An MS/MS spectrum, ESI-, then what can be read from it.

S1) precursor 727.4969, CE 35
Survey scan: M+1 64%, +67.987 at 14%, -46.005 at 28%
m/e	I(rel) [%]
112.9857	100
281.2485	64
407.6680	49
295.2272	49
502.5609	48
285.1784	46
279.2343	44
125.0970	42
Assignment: Best ion formula, uncertain: C40H71O11-. Another ion of the same compound would help confirm this. Some main peaks are unassigned, so the spectrum may be mixed. Retention 2.8 min.

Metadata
Organism: Homo sapiens
Acquired on: Obitrap ID-X Tribrid
Method: HILIC, negative ESI, metabolomics
Time: 2-10 days (fresh, pre-placement)
Decomposition stage: Fresh
Clinical group: deceased body donor
Material: tibial bone
Dataset: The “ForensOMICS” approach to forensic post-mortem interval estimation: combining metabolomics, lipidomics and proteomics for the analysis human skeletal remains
